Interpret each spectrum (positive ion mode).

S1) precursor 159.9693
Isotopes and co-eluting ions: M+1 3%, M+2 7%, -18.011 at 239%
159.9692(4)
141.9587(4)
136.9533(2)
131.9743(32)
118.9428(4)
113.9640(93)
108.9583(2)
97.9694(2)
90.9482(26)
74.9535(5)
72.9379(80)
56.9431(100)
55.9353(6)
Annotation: Reads as inorganic or metal-containing ion. RT = 120 s Energy setting: 60.

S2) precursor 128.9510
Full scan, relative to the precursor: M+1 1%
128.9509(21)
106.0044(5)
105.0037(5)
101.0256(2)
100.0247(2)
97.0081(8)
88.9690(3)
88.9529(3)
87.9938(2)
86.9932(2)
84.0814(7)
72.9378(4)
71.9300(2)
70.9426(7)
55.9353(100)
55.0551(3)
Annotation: Reads as inorganic or metal-containing ion. RT = 114 s Energy setting: 60.

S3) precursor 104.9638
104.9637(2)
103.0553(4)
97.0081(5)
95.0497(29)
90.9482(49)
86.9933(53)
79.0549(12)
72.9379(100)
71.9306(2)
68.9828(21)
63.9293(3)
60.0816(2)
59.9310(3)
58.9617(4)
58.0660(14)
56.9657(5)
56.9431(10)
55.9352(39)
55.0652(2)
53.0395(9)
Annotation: Reads as inorganic or metal-containing ion. RT = 112 s Energy setting: 60.

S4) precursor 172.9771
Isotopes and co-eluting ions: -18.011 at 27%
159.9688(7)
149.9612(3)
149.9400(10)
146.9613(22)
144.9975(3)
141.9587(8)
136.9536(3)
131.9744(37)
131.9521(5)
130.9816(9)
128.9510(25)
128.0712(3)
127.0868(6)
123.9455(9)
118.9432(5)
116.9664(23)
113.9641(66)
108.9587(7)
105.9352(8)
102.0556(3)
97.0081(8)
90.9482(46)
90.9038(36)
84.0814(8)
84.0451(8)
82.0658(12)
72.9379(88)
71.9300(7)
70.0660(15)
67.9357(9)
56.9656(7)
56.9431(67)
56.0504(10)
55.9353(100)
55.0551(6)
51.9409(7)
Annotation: Reads as inorganic or metal-containing ion. RT = 110 s Energy setting: 60.

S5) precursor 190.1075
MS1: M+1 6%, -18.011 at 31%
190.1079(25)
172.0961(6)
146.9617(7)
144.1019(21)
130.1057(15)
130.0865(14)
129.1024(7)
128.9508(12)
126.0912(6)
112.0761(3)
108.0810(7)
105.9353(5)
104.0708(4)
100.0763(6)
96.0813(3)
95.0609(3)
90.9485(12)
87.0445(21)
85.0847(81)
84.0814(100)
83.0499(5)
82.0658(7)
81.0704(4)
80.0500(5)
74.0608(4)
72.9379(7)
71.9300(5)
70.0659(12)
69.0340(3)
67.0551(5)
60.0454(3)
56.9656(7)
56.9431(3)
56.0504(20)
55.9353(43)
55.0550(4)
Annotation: Mass differences fit CH2O2 to 144.1019, C2H4O2 to 130.0865. Best ion formula, uncertain: C8H16NO4+. RT = 110 s Energy setting: 60.

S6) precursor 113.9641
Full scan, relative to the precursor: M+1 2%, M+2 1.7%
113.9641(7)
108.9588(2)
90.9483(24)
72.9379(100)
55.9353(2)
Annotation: Reads as inorganic or metal-containing ion. RT = 120 s Energy setting: 60.

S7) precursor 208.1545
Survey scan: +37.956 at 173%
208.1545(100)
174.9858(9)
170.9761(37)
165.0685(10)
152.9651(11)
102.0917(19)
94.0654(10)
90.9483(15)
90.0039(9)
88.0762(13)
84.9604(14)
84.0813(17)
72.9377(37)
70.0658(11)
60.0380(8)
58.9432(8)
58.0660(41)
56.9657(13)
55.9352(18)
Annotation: Best ion formula, uncertain: C9H22NO4+. This spectrum alone may not be enough to confirm it. RT = 117 s Energy setting: 60.

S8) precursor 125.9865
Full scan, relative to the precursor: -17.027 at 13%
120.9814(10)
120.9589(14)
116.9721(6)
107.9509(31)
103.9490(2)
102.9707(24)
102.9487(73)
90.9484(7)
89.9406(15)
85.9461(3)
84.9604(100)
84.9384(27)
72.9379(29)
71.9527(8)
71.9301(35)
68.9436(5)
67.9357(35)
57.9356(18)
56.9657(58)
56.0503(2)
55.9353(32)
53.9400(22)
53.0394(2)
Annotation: Reads as inorganic or metal-containing ion. RT = 121 s Energy setting: 60.

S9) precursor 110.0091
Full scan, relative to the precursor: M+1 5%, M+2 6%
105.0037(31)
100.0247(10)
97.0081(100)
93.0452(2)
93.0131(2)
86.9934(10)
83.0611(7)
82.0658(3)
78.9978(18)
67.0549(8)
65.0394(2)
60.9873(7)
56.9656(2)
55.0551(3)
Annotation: Unknown. RT = 112 s Energy setting: 60.

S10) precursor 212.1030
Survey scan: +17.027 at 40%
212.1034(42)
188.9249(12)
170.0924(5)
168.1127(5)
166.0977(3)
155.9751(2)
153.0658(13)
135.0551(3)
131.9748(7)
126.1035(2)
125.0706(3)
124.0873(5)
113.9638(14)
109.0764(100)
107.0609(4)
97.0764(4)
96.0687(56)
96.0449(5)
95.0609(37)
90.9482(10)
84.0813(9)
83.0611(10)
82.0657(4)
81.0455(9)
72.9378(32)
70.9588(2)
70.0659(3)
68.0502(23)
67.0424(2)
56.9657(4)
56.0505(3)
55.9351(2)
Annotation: Fragments: 109.0764 C6H9N2+, 95.0609 C5H7N2+, 68.0502 C4H6N+. Likely N-Acetyl-3-methylhistidine, CC(=O)NC(Cc1cncn1C)C(=O)O (C9H13N3O3, [M+H]+). Class: Carboxylic acids and derivatives. RT = 110 s Energy setting: 60.
Structure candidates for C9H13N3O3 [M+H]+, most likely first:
N-Acetyl-3-methylhistidine, CC(=O)NC(Cc1cncn1C)C(=O)O (76%)
N-Acetyl-1-methyl-histidine, CC(=O)NC(Cc1cn(C)cn1)C(=O)O (3%)
something else (21%)

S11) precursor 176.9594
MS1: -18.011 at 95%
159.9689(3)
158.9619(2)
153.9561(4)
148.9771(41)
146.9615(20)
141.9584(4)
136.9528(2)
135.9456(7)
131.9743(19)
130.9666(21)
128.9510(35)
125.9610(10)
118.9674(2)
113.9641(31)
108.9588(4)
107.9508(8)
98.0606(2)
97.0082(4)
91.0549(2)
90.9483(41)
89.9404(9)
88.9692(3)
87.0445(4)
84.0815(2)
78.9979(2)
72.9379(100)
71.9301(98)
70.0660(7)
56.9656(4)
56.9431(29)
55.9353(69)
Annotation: Reads as inorganic or metal-containing ion. RT = 117 s Energy setting: 60.

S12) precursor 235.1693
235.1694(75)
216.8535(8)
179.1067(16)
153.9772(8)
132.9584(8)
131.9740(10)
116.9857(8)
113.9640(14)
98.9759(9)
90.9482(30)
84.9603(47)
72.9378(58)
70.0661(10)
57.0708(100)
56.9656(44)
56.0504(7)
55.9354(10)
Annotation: The ion is C15H23O2+. This scan alone may not settle the call. Much of the strong signal is not assigned to this ion. The spectrum may be mixed. RT = 114 s Energy setting: 60.

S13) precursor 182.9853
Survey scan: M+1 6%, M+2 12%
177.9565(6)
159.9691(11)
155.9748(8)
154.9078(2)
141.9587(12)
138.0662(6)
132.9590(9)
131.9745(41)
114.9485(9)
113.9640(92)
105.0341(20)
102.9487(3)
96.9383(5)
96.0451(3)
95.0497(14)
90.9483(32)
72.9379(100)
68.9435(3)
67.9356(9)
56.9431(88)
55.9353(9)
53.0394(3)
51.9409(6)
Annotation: Reads as inorganic or metal-containing ion. RT = 114 s Energy setting: 60.

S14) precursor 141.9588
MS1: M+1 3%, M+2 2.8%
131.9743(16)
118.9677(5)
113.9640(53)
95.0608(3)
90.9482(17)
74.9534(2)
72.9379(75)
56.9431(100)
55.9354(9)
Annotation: Reads as inorganic or metal-containing ion. RT = 119 s Energy setting: 60.

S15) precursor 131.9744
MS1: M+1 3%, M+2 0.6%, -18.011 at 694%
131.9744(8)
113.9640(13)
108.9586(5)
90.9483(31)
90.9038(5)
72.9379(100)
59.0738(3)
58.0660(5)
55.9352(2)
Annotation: Reads as inorganic or metal-containing ion. RT = 120 s Energy setting: 60.

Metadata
Organism: Rattus norvegicus
MS platform: Thermo Q Exactive Orbitrap
Preparation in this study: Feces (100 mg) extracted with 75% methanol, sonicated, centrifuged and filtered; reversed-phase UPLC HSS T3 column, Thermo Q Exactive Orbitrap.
Health: CCl4-induced liver fibrosis
Dose: 0.07875 g/kg body weight
Time: 2 weeks
Treatment: Rhododendron molle extract
Material: feces
Data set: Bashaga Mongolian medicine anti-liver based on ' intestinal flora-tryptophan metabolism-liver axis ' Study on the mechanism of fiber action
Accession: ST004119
